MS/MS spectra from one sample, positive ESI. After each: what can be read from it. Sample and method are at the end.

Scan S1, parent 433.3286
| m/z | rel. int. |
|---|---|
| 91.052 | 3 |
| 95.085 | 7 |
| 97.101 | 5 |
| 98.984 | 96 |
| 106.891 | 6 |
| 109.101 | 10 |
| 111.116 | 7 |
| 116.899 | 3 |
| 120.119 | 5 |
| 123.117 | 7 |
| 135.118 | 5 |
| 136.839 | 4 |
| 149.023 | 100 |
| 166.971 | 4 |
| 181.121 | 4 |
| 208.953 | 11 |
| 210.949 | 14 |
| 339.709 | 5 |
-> Ion formula probably C27H45O4+. Retention time: 2495 s.

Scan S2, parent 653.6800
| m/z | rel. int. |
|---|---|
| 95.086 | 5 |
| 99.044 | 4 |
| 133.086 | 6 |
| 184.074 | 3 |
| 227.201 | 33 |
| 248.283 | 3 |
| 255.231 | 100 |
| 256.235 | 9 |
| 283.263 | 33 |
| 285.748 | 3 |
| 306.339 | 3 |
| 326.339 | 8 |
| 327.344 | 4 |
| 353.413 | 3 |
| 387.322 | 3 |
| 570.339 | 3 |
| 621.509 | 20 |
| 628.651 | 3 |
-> Tentative formulas, best first: C43H89O3+ 0.53. If right, neutral C43H88O3, [M+H]+. Under C43H89O3+: assigned ions: 283.263 C18H35O2+, 255.231 C16H31O2+, 227.201 C14H27O2+, 95.086 C7H11+. Retention time: 2429 s.

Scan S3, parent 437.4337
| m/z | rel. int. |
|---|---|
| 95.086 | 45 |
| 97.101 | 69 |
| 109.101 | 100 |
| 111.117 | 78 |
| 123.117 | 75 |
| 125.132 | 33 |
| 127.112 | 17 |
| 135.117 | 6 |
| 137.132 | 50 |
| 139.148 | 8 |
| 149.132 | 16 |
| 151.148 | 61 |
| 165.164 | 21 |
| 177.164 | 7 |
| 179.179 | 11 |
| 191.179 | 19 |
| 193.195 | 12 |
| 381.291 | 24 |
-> Ion C29H57O2+, likely [M+H]+ of C29H56O2; structure open. Confidence 0.86. Retention time: 2382 s.
Fragment ions: m/z 193.195 C14H25+ | m/z 191.179 C14H23+ | m/z 179.179 C13H23+ | m/z 177.164 C13H21+ | m/z 165.164 C12H21+ | m/z 151.148 C11H19+ | m/z 149.132 C11H17+ | m/z 139.148 C10H19+ | m/z 137.132 C10H17+ | m/z 135.117 C10H15+ | m/z 127.112 C8H15O+ | m/z 125.132 C9H17+ | m/z 123.117 C9H15+ | m/z 111.117 C8H15+ | m/z 109.101 C8H13+ | m/z 97.101 C7H13+ | m/z 95.086 C7H11+

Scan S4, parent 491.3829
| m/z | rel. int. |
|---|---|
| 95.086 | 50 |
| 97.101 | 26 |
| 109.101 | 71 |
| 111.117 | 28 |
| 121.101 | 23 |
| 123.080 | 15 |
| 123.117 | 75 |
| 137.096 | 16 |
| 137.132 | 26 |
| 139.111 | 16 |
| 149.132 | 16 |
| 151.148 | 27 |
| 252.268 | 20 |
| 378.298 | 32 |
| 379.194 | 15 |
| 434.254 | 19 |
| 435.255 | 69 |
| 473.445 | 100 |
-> Fragments with one fitting formula: 151.148 C11H19+, 149.132 C11H17+, 137.132 C10H17+, 123.117 C9H15+, 121.101 C9H13+, 111.117 C8H15+, 109.101 C8H13+, 97.101 C7H13+, 95.086 C7H11+. Retention time: 2463 s.

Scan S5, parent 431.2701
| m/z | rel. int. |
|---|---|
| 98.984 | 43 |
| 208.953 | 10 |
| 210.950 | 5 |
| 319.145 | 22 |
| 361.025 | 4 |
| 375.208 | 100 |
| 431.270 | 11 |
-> Ion formula probably C28H35N2O2+. A better scan would help confirm this. Confidence 0.67. Retention time: 2414 s.
Fragment ions: m/z 431.270 precursor | m/z 375.208 C24H27N2O2+ (C4H8 lost) | m/z 319.145 C20H19N2O2+

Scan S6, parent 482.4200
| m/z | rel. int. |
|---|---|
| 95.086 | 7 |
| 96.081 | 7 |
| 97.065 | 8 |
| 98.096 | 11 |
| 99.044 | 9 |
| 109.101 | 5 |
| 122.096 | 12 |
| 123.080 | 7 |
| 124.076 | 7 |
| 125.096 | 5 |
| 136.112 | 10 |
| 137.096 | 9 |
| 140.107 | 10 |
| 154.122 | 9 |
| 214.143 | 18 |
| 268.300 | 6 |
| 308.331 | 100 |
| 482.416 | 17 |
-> Tentative formulas, best first: C29H56NO4+ 0.67. Under C29H56NO4+: main product ions: 308.331 C21H42N+, 268.300 C18H38N+, 214.143 C11H20NO3+, 154.122 C9H16NO+, 140.107 C8H14NO+, 137.096 C9H13O+, 136.112 C9H14N+, 125.096 C8H13O+, 124.076 C7H10NO+, 123.080 C8H11O+, 122.096 C8H12N+, 109.101 C8H13+, 99.044 C5H7O2+, 98.096 C6H12N+, 97.065 C6H9O+, 96.081 C6H10N+, 95.086 C7H11+. Retention time: 2475 s.

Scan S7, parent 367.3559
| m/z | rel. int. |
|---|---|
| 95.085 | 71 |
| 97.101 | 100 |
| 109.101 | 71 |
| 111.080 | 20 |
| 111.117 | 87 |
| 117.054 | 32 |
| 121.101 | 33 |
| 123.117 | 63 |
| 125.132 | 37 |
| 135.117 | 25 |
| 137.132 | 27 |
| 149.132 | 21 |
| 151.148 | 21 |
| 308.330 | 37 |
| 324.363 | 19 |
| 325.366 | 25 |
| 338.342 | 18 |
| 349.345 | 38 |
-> Probably FA 24:1, C24H46O2, as [M+H]+. Confidence 0.82. Retention time: 2390 s.
Fragment ions: m/z 349.345 C24H45O+ (H2O lost) | m/z 151.148 C11H19+ | m/z 149.132 C11H17+ | m/z 137.132 C10H17+ | m/z 135.117 C10H15+ | m/z 125.132 C9H17+ | m/z 123.117 C9H15+ | m/z 121.101 C9H13+ | m/z 111.117 C8H15+ | m/z 111.080 C7H11O+ | m/z 109.101 C8H13+ | m/z 97.101 C7H13+ | m/z 95.085 C7H11+

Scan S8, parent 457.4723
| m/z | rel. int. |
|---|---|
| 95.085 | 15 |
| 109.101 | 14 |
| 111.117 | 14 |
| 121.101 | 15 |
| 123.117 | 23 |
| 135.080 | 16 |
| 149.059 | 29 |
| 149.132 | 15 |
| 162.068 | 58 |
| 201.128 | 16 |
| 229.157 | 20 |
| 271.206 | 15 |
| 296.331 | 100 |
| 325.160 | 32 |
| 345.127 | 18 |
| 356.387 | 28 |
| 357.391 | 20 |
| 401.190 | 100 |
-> Fragments with one fitting formula: 123.117 C9H15+, 121.101 C9H13+, 111.117 C8H15+, 109.101 C8H13+. Retention time: 2433 s.

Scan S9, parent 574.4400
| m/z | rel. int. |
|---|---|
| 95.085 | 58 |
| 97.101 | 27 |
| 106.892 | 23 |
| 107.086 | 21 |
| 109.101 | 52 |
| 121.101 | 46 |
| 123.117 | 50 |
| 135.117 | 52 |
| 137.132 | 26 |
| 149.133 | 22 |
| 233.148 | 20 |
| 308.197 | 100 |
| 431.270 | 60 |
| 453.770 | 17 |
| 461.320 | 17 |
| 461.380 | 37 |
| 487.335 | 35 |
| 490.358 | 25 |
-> Fragments with one fitting formula: 149.133 C11H17+, 137.132 C10H17+, 135.117 C10H15+, 123.117 C9H15+, 121.101 C9H13+, 109.101 C8H13+, 107.086 C8H11+, 97.101 C7H13+, 95.085 C7H11+. Retention time: 2406 s.

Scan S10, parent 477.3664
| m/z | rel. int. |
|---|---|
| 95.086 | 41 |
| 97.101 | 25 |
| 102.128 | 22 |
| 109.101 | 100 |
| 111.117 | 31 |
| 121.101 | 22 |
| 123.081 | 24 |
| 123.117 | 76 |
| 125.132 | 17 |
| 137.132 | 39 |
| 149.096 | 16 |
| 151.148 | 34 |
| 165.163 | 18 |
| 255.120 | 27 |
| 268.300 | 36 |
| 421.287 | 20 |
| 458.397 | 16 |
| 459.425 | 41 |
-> Tentative formulas, best first: C28H49N2O4+ 0.18. Fragments with one fitting formula: 151.148 C11H19+, 125.132 C9H17+, 123.117 C9H15+, 111.117 C8H15+, 109.101 C8H13+, 102.128 C6H16N+, 97.101 C7H13+, 95.086 C7H11+. Retention time: 2399 s.

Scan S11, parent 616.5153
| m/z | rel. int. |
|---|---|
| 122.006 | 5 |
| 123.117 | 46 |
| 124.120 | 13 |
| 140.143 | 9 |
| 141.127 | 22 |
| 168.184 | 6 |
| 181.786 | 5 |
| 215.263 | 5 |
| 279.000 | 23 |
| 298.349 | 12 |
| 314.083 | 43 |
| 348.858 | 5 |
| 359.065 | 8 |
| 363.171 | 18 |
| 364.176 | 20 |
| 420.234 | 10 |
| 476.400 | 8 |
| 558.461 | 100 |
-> Fragments with one fitting formula: 140.143 C9H18N+, 123.117 C9H15+. Retention time: 2456 s.

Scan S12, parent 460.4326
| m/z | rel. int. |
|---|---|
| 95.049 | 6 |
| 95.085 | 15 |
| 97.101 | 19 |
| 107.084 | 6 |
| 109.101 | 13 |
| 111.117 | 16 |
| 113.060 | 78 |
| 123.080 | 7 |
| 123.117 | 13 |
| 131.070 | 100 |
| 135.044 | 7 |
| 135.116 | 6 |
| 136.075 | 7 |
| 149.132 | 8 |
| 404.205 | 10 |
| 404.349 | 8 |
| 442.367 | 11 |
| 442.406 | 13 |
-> Tentative formulas, best first: C27H58NO4+ 0.24. Fragments with one fitting formula: 123.117 C9H15+, 111.117 C8H15+, 109.101 C8H13+, 97.101 C7H13+, 95.085 C7H11+. Retention time: 2375 s.

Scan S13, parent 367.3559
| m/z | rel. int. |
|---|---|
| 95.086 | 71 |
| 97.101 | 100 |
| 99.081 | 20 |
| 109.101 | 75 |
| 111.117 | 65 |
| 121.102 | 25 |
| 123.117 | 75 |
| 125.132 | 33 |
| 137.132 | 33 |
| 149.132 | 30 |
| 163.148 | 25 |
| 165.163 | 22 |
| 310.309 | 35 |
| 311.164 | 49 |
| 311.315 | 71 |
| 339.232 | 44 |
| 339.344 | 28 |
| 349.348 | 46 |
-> Probably FA 24:1, C24H46O2, as [M+H]+. Confidence 0.82. Retention time: 2458 s.
Fragment ions: m/z 349.348 C24H45O+ (H2O lost) | m/z 165.163 C12H21+ | m/z 163.148 C12H19+ | m/z 149.132 C11H17+ | m/z 137.132 C10H17+ | m/z 125.132 C9H17+ | m/z 123.117 C9H15+ | m/z 121.102 C9H13+ | m/z 111.117 C8H15+ | m/z 109.101 C8H13+ | m/z 99.081 C6H11O+ | m/z 97.101 C7H13+ | m/z 95.086 C7H11+

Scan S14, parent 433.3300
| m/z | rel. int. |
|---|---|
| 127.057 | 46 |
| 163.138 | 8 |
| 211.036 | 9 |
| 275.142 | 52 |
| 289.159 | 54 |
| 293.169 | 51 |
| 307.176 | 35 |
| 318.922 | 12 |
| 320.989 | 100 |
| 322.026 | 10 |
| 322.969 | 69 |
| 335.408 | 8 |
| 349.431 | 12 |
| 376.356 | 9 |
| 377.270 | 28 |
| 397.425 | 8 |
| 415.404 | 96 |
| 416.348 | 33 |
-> Ion formula probably C27H45O4+. A better scan would help confirm this. Much of the strong signal is not assigned to this ion. Retention time: 2436 s.

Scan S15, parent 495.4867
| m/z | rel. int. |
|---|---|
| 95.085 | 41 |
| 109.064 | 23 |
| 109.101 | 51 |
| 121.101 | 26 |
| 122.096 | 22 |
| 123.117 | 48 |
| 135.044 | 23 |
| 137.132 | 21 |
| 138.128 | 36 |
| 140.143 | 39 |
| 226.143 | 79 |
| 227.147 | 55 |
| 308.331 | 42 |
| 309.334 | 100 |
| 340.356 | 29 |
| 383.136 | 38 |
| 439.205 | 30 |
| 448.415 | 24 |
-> Fragments with one fitting formula: 140.143 C9H18N+, 138.128 C9H16N+, 137.132 C10H17+, 123.117 C9H15+, 122.096 C8H12N+, 121.101 C9H13+, 109.101 C8H13+, 95.085 C7H11+. Retention time: 2386 s.

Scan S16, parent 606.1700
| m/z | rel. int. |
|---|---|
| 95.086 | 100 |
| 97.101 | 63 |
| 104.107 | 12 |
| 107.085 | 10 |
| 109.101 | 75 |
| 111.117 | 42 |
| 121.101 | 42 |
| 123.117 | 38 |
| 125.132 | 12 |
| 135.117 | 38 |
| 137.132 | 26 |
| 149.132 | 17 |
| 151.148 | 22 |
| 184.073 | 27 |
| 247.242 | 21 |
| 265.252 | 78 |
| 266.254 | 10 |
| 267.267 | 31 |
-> Tentative formulas, best first: C21H38NO15P2+ 0.09. Fragments with one fitting formula: 151.148 C11H19+, 149.132 C11H17+, 137.132 C10H17+, 135.117 C10H15+, 125.132 C9H17+, 123.117 C9H15+, 121.101 C9H13+, 111.117 C8H15+, 109.101 C8H13+, 104.107 C5H14NO+, 97.101 C7H13+, 95.086 C7H11+. Retention time: 2374 s.

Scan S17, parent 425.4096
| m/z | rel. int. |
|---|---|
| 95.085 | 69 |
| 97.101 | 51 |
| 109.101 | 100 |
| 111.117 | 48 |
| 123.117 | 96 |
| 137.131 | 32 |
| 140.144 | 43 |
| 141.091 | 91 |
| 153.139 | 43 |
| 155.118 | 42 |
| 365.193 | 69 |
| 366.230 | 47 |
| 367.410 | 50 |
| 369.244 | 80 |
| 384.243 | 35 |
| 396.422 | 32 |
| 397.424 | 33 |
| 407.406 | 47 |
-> Tentative formulas, best first: C26H53N2O2+ 0.16. Fragments with one fitting formula: 153.139 C9H17N2+, 140.144 C9H18N+, 123.117 C9H15+, 111.117 C8H15+, 109.101 C8H13+, 97.101 C7H13+, 95.085 C7H11+. Retention time: 2387 s.

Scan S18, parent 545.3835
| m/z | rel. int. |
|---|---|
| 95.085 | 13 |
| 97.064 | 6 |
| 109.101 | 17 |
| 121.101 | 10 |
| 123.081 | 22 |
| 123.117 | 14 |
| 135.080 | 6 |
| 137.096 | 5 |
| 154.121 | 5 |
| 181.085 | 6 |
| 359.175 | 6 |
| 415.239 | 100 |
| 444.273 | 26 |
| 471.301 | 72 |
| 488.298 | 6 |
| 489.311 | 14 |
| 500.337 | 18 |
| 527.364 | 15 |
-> Fragments with one fitting formula: 123.117 C9H15+, 121.101 C9H13+, 109.101 C8H13+, 95.085 C7H11+. Retention time: 2397 s.

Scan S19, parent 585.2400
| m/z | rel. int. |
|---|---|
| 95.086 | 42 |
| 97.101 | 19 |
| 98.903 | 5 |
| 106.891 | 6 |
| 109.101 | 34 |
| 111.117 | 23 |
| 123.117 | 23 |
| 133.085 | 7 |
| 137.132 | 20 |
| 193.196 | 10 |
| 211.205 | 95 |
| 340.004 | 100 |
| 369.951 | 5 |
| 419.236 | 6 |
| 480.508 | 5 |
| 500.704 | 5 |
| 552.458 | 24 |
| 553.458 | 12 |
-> Fragments with one fitting formula: 123.117 C9H15+, 111.117 C8H15+, 109.101 C8H13+, 97.101 C7H13+, 95.086 C7H11+. Retention time: 2395 s.

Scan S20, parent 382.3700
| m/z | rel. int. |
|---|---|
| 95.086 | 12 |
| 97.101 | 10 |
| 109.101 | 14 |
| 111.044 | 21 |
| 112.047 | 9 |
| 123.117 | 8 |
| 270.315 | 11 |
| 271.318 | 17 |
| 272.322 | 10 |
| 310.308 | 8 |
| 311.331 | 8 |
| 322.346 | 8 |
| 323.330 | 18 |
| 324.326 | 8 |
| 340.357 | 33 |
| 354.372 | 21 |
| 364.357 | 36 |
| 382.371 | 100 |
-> Tentative formulas, best first: C24H48NO2+ 0.68. If right, neutral C24H47NO2, [M+H]+. Under C24H48NO2+: fragment formulas: 364.357 C24H46NO+, 354.372 C23H48NO+, 340.357 C22H46NO+, 324.326 C21H42NO+, 323.330 C22H43O+, 322.346 C22H44N+, 311.331 C21H43O+, 310.308 C20H40NO+, 270.315 C18H40N+, 123.117 C9H15+, 111.044 C6H7O2+, 109.101 C8H13+, 97.101 C7H13+, 95.086 C7H11+. Retention time: 2365 s.

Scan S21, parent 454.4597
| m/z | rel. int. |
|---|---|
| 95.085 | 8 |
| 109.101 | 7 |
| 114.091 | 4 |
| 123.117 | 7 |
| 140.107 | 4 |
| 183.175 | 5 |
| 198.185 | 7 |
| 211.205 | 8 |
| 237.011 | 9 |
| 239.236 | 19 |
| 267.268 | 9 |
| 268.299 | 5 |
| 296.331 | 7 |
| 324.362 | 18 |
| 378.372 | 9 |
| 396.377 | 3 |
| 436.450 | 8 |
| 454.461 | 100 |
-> Ion C29H60NO2+, likely [M+H]+ of C29H59NO2; structure open. Confidence 0.80. Retention time: 2400 s.
Fragment ions: m/z 454.461 precursor | m/z 436.450 C29H58NO+ (H2O lost) | m/z 324.362 C22H46N+ | m/z 296.331 C20H42N+ | m/z 268.299 C18H38N+ | m/z 267.268 C18H35O+ | m/z 239.236 C16H31O+ | m/z 211.205 C14H27O+ | m/z 198.185 C12H24NO+ | m/z 183.175 C12H23O+ | m/z 140.107 C8H14NO+ | m/z 123.117 C9H15+ | m/z 114.091 C6H12NO+ | m/z 109.101 C8H13+ | m/z 95.085 C7H11+

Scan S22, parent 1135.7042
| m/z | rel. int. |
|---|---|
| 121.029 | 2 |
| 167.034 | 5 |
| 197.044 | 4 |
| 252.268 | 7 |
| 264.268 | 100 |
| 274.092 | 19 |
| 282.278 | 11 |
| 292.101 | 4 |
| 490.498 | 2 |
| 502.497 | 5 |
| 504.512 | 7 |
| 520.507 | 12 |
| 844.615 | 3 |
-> Tentatively GM3 d18:1/16:0, CCCCCCCCCCCCCC=CC(O)C(COC1OC(CO)C(OC2OC(CO)C(O)C(OC3(C(=O)O)CC(O)C(NC(C)=O)C(C(O)C(O)CO)O3)C2O)C(O)C1O)NC(=O)CCCCCCCCCCCCCCC or a related isomer (C57H104N2O21, [M+H-H2O]+). Confidence 0.51. Retention time: 2462 s.
Candidates for C57H104N2O21 [M+H-H2O]+, with the chance of each: GM3 d18:1/16:0, CCCCCCCCCCCCCC=CC(O)C(COC1OC(CO)C(OC2OC(CO)C(O)C(OC3(C(=O)O)CC(O)C(NC(C)=O)C(C(O)C(O)CO)O3)C2O)C(O)C1O)NC(=O)CCCCCCCCCCCCCCC (0.16) | other (0.84)
Fragment ions: m/z 504.512 C34H66NO+ | m/z 502.497 C34H64NO+ | m/z 282.278 C18H36NO+ | m/z 274.092 C11H16NO7+ | m/z 264.268 C18H34N+ | m/z 252.268 C17H34N+ | m/z 167.034 C8H7O4+

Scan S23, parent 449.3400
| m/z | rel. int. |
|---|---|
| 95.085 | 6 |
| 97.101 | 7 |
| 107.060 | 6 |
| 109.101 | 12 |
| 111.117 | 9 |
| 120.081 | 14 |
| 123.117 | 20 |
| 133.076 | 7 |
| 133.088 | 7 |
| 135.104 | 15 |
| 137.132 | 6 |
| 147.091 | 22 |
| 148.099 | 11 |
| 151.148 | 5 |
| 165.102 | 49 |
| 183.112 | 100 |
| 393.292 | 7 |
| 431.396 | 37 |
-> Fragments with one fitting formula: 151.148 C11H19+, 123.117 C9H15+, 120.081 C8H10N+, 111.117 C8H15+, 109.101 C8H13+, 97.101 C7H13+, 95.085 C7H11+. Retention time: 2363 s.

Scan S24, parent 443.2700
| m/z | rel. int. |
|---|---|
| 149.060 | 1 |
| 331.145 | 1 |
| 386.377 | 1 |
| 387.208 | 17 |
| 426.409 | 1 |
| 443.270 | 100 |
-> Ion formula probably C27H40O3P+. Class: Benzene and substituted derivatives. Confidence 0.67. Retention time: 2361 s.
Fragment ions: m/z 443.270 precursor | m/z 387.208 C23H32O3P+ (C4H8 lost) | m/z 331.145 C19H24O3P+

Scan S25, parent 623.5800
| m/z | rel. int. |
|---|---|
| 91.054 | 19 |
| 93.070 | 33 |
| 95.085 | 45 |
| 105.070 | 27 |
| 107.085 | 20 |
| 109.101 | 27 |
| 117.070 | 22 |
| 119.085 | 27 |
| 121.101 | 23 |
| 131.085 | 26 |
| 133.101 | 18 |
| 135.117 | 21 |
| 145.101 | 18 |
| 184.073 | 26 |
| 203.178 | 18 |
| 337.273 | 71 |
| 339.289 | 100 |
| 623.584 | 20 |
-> Fragments with one fitting formula: 145.101 C11H13+, 135.117 C10H15+, 131.085 C10H11+, 121.101 C9H13+, 119.085 C9H11+, 117.070 C9H9+, 109.101 C8H13+, 107.085 C8H11+, 105.070 C8H9+, 95.085 C7H11+, 93.070 C7H9+, 91.054 C7H7+. Commonly read as 91.054 (benzyl or tropylium), though other structures fit. Retention time: 2472 s.

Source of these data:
Sample origin: Homo sapiens
Instrument: LTQ Orbitrap Velos
Time: 24 h
Method: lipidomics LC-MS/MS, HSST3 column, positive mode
Material: primary lung fibroblasts
Treatment: mock infection (control)
Title: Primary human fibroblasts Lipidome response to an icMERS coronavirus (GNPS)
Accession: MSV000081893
